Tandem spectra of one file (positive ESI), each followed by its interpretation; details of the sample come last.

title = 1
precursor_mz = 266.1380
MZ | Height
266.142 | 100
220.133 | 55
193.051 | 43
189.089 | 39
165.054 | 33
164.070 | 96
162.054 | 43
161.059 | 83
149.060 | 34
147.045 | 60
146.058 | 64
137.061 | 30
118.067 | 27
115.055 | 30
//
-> Neutral losses: CH2O2 to 220.133. Formula candidates: C14H20NO4+ 0.90. Top candidate: [M+H]+ of C14H19NO4. If C14H20NO4+: fragment formulas: 220.133 C13H18NO2+, 193.051 C10H9O4+, 165.054 C9H9O3+, 164.070 C9H10NO2+, 162.054 C9H8NO2+, 161.059 C10H9O2+, 149.060 C9H9O2+, 147.045 C9H7O2+, 137.061 C8H9O2+, 115.055 C9H7+. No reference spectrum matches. Retention 229 s.

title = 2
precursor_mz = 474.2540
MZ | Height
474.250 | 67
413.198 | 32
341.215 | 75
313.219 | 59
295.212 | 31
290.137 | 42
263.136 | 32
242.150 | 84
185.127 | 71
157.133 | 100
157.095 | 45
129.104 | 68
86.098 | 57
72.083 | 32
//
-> Low-mass fragments fit 129.104 C6H13N2O+, 86.098 C5H12N+. Often a marker: 86.098 (leucine or isoleucine immonium); isomers are possible. No formula scored well. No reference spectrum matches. Retention 229 s.

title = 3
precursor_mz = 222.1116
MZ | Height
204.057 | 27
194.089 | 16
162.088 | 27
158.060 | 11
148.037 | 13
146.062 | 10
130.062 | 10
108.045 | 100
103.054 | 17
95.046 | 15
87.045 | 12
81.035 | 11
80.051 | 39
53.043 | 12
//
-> Low-mass fragments fit 108.045 C6H6NO+, 103.054 C8H7+, 87.045 C4H7O2+. No formula scored well. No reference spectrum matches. Retention 231 s.

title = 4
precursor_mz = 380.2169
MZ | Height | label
380.218 | 69 | C19H30N3O5+ (precursor)
281.154 | 6 | 
237.130 | 7 | 
233.123 | 6 | 
225.130 | 7 | 
199.144 | 34 | C10H19N2O2+
182.080 | 14 | C9H12NO3+
171.148 | 100 | C9H19N2O+
165.053 | 12 | 
136.074 | 19 | 
128.106 | 7 | C7H14NO+
118.085 | 7 | C5H12NO2+
72.083 | 97 | 
55.059 | 12 | 
//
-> [M+H]+ of C19H29N3O5; a weak lead is Val-Val-Tyr, CC(C)C(N)C(=O)NC(C(=O)NC(Cc1ccc(O)cc1)C(=O)O)C(C)C or something close to it. Likely class: Polypeptides. Confidence 0.53. Retention 231 s.
Chance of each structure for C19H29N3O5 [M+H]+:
40% Val-Val-Tyr, CC(C)C(N)C(=O)NC(C(=O)NC(Cc1ccc(O)cc1)C(=O)O)C(C)C
60% not listed

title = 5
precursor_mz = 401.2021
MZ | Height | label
401.203 | 8 | C17H29N4O7+ (precursor)
383.191 | 19 | C17H27N4O6+
326.175 | 28 | 
225.125 | 9 | C11H17N2O3+
197.128 | 100 | C10H17N2O2+
177.085 | 48 | 
169.133 | 10 | C9H17N2O+
159.077 | 12 | C6H11N2O3+
151.038 | 8 | 
129.066 | 7 | C5H9N2O2+
86.097 | 12 | C5H12N+
84.046 | 12 | 
74.062 | 26 | 
72.085 | 7 | 
//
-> Ion C17H29N4O7+, likely [M+H]+ of C17H28N4O7; structure open. Likely class: Polypeptides. Confidence 0.85. Retention 231 s.

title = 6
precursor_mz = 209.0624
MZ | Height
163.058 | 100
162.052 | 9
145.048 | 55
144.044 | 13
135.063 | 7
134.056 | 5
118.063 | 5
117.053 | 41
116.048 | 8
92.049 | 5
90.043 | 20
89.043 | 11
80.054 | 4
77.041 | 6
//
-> Ion formula probably C10H10NO4+. What was isolated is the M+1 isotope of that ion. Retention 232 s.

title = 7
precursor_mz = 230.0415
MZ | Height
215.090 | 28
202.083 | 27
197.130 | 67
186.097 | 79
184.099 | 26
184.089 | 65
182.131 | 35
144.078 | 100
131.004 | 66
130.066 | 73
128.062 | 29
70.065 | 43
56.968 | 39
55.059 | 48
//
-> The ion is C10H9NNaO4+. This ion alone may not settle the call. Some main peaks are unassigned, so the spectrum may be mixed. Retention 232 s.

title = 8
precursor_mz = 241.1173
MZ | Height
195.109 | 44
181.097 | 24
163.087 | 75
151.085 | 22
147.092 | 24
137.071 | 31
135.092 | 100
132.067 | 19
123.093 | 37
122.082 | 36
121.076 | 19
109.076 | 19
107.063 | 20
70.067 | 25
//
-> Neutral losses: C2H4O2 to 181.097, C5H8O4 to 109.076. Low-mass fragments fit 123.093 C7H11N2+, 122.082 C4H12NO3+, 109.076 C6H9N2+. No formula scored well. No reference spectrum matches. Retention 232 s.

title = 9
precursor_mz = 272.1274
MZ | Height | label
272.130 | 67 | C16H18NO3+ (precursor)
226.101 | 11 | 
212.088 | 8 | 
208.095 | 13 | 
198.097 | 12 | 
196.078 | 7 | 
186.091 | 100 | C12H12NO+
185.087 | 9 | 
180.100 | 7 | 
169.049 | 10 | 
168.085 | 9 | 
167.068 | 12 | 
156.081 | 24 | C11H10N+
87.044 | 12 | C4H7O2+
//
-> Ion C16H18NO3+, likely [M+H]+ of C16H17NO3; structure open. Confidence 0.83. Retention 232 s.

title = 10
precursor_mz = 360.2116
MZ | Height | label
324.140 | 4 | 
285.184 | 3 | 
257.186 | 16 | C13H25N2O3+
197.127 | 4 | 
186.097 | 3 | 
159.097 | 5 | 
158.098 | 3 | 
144.102 | 100 | C7H14NO2+
98.098 | 14 | 
86.098 | 8 | 
76.042 | 4 | 
72.084 | 5 | 
69.071 | 4 | 
56.051 | 3 | 
//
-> Ion formula probably C16H30N3O6+. This spectrum alone may not be enough to confirm it. Confidence 0.55. Retention 232 s.
Chance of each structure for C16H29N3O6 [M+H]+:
6% Glu-Ile-Val, CCC(C)C(NC(=O)C(N)CCC(=O)O)C(=O)NC(C(=O)O)C(C)C
4% Glu-Leu-Val, CC(C)CC(NC(=O)C(N)CCC(=O)O)C(=O)NC(C(=O)O)C(C)C
90% not listed

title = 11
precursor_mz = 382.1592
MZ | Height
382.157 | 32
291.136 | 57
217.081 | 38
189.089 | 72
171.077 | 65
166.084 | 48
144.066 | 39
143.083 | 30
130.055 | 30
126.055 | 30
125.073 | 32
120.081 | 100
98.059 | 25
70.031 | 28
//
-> Low-mass fragments fit 144.066 C6H10NO3+, 120.081 C8H10N+. Often a marker: 120.081 (phenylalanine immonium); isomers are possible. No formula scored well. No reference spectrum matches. Retention 232 s.

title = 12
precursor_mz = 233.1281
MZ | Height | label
233.129 | 100 | C13H17N2O2+ (precursor)
215.118 | 36 | C13H15N2O+
213.103 | 8 | 
197.104 | 8 | 
187.122 | 23 | C12H15N2+
173.109 | 26 | 
172.101 | 9 | 
171.093 | 48 | C11H11N2+
159.093 | 12 | C10H11N2+
147.091 | 15 | C9H11N2+
145.076 | 21 | C9H9N2+
144.068 | 15 | 
143.062 | 9 | C9H7N2+
131.064 | 16 | 
//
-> Ion C13H17N2O2+, likely [M+H]+ of C13H16N2O2; structure open. Confidence 0.85. Retention 233 s.
Chance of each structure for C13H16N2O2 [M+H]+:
16% Pirmagrel, O=C(O)CCCCCc1cccc2cncn12
3% 5-(1-methylbenzimidazol-2-yl)pentanoic acid, Cn1c(CCCCC(=O)O)nc2ccccc21
81% not listed

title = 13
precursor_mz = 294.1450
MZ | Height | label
294.146 | 5 | C14H20N3O4+ (precursor)
276.131 | 3 | 
223.108 | 17 | C11H15N2O3+
191.119 | 6 | C11H15N2O+
177.103 | 13 | C10H13N2O+
166.084 | 37 | 
132.078 | 4 | 
131.050 | 3 | 
129.064 | 4 | 
120.081 | 100 | C8H10N+
119.071 | 5 | C5H11O3+
103.056 | 9 | 
101.072 | 4 | 
77.039 | 3 | 
//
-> Likely Ala-Gly-Phe, CC(N)C(=O)NCC(=O)NC(Cc1ccccc1)C(=O)O or a close isomer (C14H19N3O4, [M+H]+). Likely class: Polypeptides. Confidence 0.73. Retention 233 s.
Chance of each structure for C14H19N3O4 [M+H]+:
73% Ala-Gly-Phe, CC(N)C(=O)NCC(=O)NC(Cc1ccccc1)C(=O)O
27% not listed

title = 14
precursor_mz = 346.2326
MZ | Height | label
328.221 | 16 | C16H30N3O4+
328.149 | 5 | 
328.123 | 10 | 
300.124 | 5 | 
282.144 | 10 | 
259.014 | 5 | 
243.129 | 8 | 
227.176 | 22 | C12H23N2O2+
215.142 | 11 | 
201.120 | 12 | 
199.180 | 66 | C11H23N2O+
198.119 | 7 | 
149.039 | 11 | 
86.098 | 100 | C5H12N+
//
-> Ion formula probably C16H32N3O5+. Confidence 0.76. Retention 233 s.

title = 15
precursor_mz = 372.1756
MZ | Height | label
372.181 | 14 | C16H26N3O7+ (precursor)
268.000 | 20 | 
266.996 | 9 | 
227.134 | 24 | 
197.127 | 100 | C10H17N2O2+
148.059 | 70 | 
130.050 | 34 | C5H8NO3+
129.066 | 27 | C5H9N2O2+
128.070 | 100 | C6H10NO2+
102.056 | 24 | C4H8NO2+
100.077 | 13 | 
86.098 | 45 | C5H12N+
84.045 | 72 | C4H6NO+
69.072 | 8 | 
//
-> Ion C16H26N3O7+, likely [M+H]+ of C16H25N3O7; structure open. Confidence 0.85. Retention 233 s.

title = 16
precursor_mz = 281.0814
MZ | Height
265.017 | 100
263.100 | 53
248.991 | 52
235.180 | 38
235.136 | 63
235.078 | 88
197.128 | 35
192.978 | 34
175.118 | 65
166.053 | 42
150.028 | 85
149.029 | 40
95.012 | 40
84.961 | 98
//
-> Neutral losses: CH2O2 to 235.078. No formula scored well. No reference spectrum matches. Retention 234 s.

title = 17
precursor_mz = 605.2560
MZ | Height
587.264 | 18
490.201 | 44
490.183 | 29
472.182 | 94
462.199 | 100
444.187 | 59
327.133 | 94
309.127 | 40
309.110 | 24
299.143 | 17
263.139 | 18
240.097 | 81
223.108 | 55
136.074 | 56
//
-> No formula scored well. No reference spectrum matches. Retention 234 s.

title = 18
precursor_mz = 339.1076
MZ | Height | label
298.055 | 4 | 
254.064 | 9 | 
253.058 | 4 | 
238.102 | 3 | 
210.010 | 5 | 
209.002 | 3 | 
177.056 | 100 | C10H9O3+
161.075 | 4 | 
152.068 | 4 | 
149.063 | 13 | 
145.029 | 49 | C9H5O2+
134.040 | 5 | 
117.034 | 20 | C8H5O+
89.041 | 10 | 
//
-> Ion formula probably C16H19O8+. This spectrum alone may not be enough to confirm it. Confidence 0.57. Retention 235 s.

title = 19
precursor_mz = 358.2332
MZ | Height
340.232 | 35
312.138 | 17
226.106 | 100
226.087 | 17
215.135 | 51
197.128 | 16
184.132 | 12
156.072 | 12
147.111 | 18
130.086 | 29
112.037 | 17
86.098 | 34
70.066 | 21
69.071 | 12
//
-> Low-mass fragments fit 86.098 C5H12N+, 70.066 C4H8N+, 69.071 C5H9+. Often a marker: 86.098 (leucine or isoleucine immonium), 70.066 (proline immonium); isomers are possible. No formula scored well. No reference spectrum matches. Retention 235 s.

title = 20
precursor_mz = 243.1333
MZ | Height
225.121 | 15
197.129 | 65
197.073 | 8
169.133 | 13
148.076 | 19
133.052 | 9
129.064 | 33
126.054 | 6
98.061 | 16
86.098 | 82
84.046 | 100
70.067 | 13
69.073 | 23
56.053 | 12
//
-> Neutral losses: CH2O2 to 197.129, C2H2O3 to 169.133. Low-mass fragments fit 86.098 C5H12N+. Often a marker: 86.098 (leucine or isoleucine immonium); isomers are possible. No formula scored well. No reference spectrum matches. Retention 236 s.

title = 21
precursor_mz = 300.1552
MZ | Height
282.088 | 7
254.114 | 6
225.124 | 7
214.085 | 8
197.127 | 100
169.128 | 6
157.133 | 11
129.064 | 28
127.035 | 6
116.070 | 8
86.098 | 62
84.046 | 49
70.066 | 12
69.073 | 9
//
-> Ion formula probably C13H22N3O5+. This ion alone may not settle the call. Retention 236 s.

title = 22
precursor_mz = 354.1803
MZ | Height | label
354.180 | 100 | C20H24N3O3+ (precursor)
259.145 | 63 | C15H19N2O2+
231.147 | 19 | 
214.121 | 3 | C14H16NO+
203.082 | 6 | C11H11N2O2+
194.077 | 3 | 
186.129 | 10 | C13H16N+
175.086 | 26 | C10H11N2O+
147.091 | 5 | C9H11N2+
130.066 | 9 | C9H8N+
120.080 | 23 | C8H10N+
103.057 | 4 | 
91.057 | 17 | 
84.082 | 11 | 
//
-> Ion C20H24N3O3+, likely [M+H]+ of C20H23N3O3; structure open. Confidence 0.90. Retention 236 s.

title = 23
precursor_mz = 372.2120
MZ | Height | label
356.064 | 5 | 
268.000 | 16 | 
267.001 | 8 | 
255.134 | 9 | C12H19N2O4+
251.967 | 5 | 
249.992 | 4 | 
227.139 | 20 | C11H19N2O3+
197.129 | 12 | C10H17N2O2+
148.060 | 10 | C5H10NO4+
128.071 | 100 | C6H10NO2+
100.077 | 8 | C5H10NO+
86.097 | 5 | C5H12N+
84.045 | 9 | C4H6NO+
82.067 | 4 | 
//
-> Ion C17H30N3O6+, likely [M+H]+ of C17H29N3O6; structure open. Confidence 0.73. Retention 236 s.

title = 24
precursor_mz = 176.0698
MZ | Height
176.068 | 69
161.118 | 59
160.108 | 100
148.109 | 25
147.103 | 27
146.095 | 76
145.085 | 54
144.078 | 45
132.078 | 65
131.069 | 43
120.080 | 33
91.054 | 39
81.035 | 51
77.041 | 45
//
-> Low-mass fragments fit 120.080 C8H10N+. Often a marker: 120.080 (phenylalanine immonium); isomers are possible. No formula scored well. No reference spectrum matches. Retention 237 s.

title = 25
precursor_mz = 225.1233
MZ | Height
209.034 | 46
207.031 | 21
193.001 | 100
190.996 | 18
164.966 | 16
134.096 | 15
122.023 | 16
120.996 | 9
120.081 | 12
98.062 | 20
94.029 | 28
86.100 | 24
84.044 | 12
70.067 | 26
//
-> Ion formula probably C11H17N2O3+. This spectrum alone may not be enough to confirm it. Some main peaks are unassigned, so the spectrum may be mixed. Retention 237 s.

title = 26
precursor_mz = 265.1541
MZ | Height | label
120.081 | 100 | C8H10N+
103.056 | 30 | 
93.071 | 5 | C7H9+
91.055 | 5 | C7H7+
77.041 | 10 | 
72.083 | 3 | 
//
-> Likely Phenylalanylvaline, CC(C)C(NC(=O)C(N)Cc1ccccc1)C(=O)O or a close isomer (C14H20N2O3, [M+H]+). Likely class: Carboxylic acids and derivatives. Confidence 0.78. Retention 238 s.
Chance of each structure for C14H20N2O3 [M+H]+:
78% Phenylalanylvaline, CC(C)C(NC(=O)C(N)Cc1ccccc1)C(=O)O
22% not listed

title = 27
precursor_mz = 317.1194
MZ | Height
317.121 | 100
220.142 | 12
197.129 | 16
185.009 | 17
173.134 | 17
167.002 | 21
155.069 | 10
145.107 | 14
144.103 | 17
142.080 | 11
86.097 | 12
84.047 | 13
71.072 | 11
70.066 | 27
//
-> Neutral losses: C6H10O5 to 155.069. Low-mass fragments fit 144.103 C7H14NO2+, 86.097 C5H12N+, 70.066 C4H8N+. Often a marker: 86.097 (leucine or isoleucine immonium), 70.066 (proline immonium); isomers are possible. No formula scored well. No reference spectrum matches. Retention 238 s.

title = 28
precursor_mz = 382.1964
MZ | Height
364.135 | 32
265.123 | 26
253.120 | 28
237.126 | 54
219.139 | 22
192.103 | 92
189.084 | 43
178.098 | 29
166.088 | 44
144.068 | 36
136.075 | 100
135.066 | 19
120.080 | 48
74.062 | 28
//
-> Formula candidates: C18H28N3O6+ 0.31. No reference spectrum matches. Retention 238 s.

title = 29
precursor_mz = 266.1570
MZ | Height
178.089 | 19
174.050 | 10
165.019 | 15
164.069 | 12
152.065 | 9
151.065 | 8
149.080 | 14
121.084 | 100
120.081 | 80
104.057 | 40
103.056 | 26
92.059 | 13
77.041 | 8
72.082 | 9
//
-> The ion is C14H21N2O3+. What was isolated is the M+1 isotope of that ion. Retention 238 s.

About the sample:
Source given for the study: vinegar
Mass spectrometer: Agilent 5977B,  TripleTOF5600
Sample: material: commercial vinegar
Data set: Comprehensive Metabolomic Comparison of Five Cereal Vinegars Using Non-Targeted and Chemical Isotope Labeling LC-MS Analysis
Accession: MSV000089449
